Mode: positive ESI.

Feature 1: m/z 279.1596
149.024 ... 100 <C8H5O3+>, 57.070 ... 5 <C4H9+>, 180.904 ... 4
-> Tentatively Dibutyl phthalate, CCCCOC(=O)c1ccccc1C(=O)OCCCC or a related isomer (C16H22O4, [M+H]+). Confidence 0.52.
Chance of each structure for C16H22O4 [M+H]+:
Dibutyl phthalate, CCCCOC(=O)c1ccccc1C(=O)OCCCC: 34%
Octyl hydrogen phthalate, CCCCCCCCOC(=O)c1ccccc1C(=O)O: 6%
Butyl isobutyl phthalate, CCCCOC(=O)c1ccccc1C(=O)OCC(C)C: 5%
Diisobutyl phthalate, CC(C)COC(=O)c1ccccc1C(=O)OCC(C)C: 4%
something else: 51%

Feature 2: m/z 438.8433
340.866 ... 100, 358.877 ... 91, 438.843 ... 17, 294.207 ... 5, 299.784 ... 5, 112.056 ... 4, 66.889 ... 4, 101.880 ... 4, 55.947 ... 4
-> Likely inorganic or metal-containing ion. A better scan would help confirm this. Confidence 0.78.

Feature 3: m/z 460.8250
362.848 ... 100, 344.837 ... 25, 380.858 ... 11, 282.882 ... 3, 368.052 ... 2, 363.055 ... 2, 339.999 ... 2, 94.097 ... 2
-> Likely inorganic or metal-containing ion. Confidence 0.80.

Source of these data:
Organism: Homo sapiens
Instrument: Thermo Q Exactive Orbitrap
Study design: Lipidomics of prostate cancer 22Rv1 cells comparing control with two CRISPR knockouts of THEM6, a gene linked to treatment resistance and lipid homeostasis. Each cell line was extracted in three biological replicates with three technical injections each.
Extract: butanol-methanol 1:1
Strain: 22Rv1
Material: prostate cancer cells
Genotype: wild type control
This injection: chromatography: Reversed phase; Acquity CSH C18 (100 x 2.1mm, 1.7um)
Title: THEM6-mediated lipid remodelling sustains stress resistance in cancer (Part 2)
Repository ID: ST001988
